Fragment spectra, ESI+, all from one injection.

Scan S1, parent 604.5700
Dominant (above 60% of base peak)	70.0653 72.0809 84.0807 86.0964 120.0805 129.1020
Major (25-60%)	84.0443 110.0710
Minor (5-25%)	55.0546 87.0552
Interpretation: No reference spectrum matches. No formula scored well. Low-mass fragments fit 129.1020 C6H13N2O+, 120.0805 C8H10N+, 110.0710 C5H8N3+, 87.0552 C3H7N2O+, 86.0964 C5H12N+, 84.0807 C5H10N+, 84.0443 C4H6NO+, 72.0809 C4H10N+, 70.0653 C4H8N+, 55.0546 C4H7+. Often a marker: 120.0805 (phenylalanine immonium), 110.0710 (histidine immonium), 86.0964 (leucine or isoleucine immonium); isomers are possible. Elutes at 214 s.

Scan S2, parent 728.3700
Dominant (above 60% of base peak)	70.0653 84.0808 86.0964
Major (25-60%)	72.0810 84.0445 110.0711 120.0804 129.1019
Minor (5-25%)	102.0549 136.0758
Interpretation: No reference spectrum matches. No formula scored well. Low-mass fragments fit 136.0758 C8H10NO+, 129.1019 C6H13N2O+, 120.0804 C8H10N+, 110.0711 C5H8N3+, 102.0549 C4H8NO2+, 86.0964 C5H12N+, 84.0808 C5H10N+, 84.0445 C4H6NO+, 72.0810 C4H10N+, 70.0653 C4H8N+. Often a marker: 136.0758 (tyrosine immonium), 120.0804 (phenylalanine immonium), 110.0711 (histidine immonium); isomers are possible. Elutes at 214 s.

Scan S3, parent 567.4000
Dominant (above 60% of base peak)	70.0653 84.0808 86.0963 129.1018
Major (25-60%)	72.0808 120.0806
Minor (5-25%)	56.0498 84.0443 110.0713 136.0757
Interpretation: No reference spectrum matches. Tentative formulas, best first: C31H55N2O7+ 0.50. Assuming C31H55N2O7+: fragment formulas: 136.0757 C8H10NO+, 129.1018 C6H13N2O+, 120.0806 C8H10N+, 86.0963 C5H12N+, 84.0808 C5H10N+, 84.0443 C4H6NO+, 72.0808 C4H10N+, 70.0653 C4H8N+, 56.0498 C3H6N+. Elutes at 215 s.

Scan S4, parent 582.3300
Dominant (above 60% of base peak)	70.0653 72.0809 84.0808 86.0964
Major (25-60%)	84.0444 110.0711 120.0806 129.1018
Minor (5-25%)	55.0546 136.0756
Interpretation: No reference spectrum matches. No formula scored well. Low-mass fragments fit 136.0756 C8H10NO+, 129.1018 C6H13N2O+, 120.0806 C8H10N+, 110.0711 C5H8N3+, 86.0964 C5H12N+, 84.0808 C5H10N+, 84.0444 C4H6NO+, 72.0809 C4H10N+, 70.0653 C4H8N+, 55.0546 C4H7+. Often a marker: 136.0756 (tyrosine immonium), 120.0806 (phenylalanine immonium), 110.0711 (histidine immonium); isomers are possible. Elutes at 216 s.

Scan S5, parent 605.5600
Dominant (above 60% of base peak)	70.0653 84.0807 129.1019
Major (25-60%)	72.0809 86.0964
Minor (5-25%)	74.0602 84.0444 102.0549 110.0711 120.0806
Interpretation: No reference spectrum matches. Tentative formulas, best first: C38H73N2O3+ 0.61. If right, neutral C38H72N2O3, [M+H]+. Assuming C38H73N2O3+: fragments: 129.1019 C6H13N2O+, 120.0806 C8H10N+, 102.0549 C4H8NO2+, 86.0964 C5H12N+, 84.0807 C5H10N+, 84.0444 C4H6NO+, 74.0602 C3H8NO+, 72.0809 C4H10N+, 70.0653 C4H8N+. Elutes at 219 s.

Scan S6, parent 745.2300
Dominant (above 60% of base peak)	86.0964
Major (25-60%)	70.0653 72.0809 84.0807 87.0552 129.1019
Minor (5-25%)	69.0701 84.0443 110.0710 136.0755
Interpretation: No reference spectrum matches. No formula scored well. Low-mass fragments fit 136.0755 C8H10NO+, 129.1019 C6H13N2O+, 110.0710 C5H8N3+, 87.0552 C3H7N2O+, 86.0964 C5H12N+, 84.0807 C5H10N+, 84.0443 C4H6NO+, 72.0809 C4H10N+, 70.0653 C4H8N+, 69.0701 C5H9+. Often a marker: 136.0755 (tyrosine immonium), 110.0710 (histidine immonium), 86.0964 (leucine or isoleucine immonium); isomers are possible. Elutes at 234 s.

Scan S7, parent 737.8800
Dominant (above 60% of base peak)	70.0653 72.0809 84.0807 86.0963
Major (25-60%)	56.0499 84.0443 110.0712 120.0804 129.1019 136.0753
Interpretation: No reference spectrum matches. No formula scored well. Low-mass fragments fit 136.0753 C8H10NO+, 129.1019 C6H13N2O+, 120.0804 C8H10N+, 110.0712 C5H8N3+, 86.0963 C5H12N+, 84.0807 C5H10N+, 84.0443 C4H6NO+, 72.0809 C4H10N+, 70.0653 C4H8N+, 56.0499 C3H6N+. Often a marker: 136.0753 (tyrosine immonium), 120.0804 (phenylalanine immonium), 110.0712 (histidine immonium); isomers are possible. Elutes at 234 s.

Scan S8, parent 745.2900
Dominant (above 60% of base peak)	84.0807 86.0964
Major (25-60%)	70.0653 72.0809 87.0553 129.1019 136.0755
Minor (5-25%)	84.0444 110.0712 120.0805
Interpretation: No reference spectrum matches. No formula scored well. Low-mass fragments fit 136.0755 C8H10NO+, 129.1019 C6H13N2O+, 120.0805 C8H10N+, 110.0712 C5H8N3+, 87.0553 C3H7N2O+, 86.0964 C5H12N+, 84.0807 C5H10N+, 84.0444 C4H6NO+, 72.0809 C4H10N+, 70.0653 C4H8N+. Often a marker: 136.0755 (tyrosine immonium), 120.0805 (phenylalanine immonium), 110.0712 (histidine immonium); isomers are possible. Elutes at 235 s.

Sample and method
Organism: Mus musculus
Acquired on: Q Exactive
Preparation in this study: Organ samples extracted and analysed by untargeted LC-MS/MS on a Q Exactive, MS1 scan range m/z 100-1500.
Sample: material: thymus; sex: female
Title: ABX 3D Mouse Plates 22-28
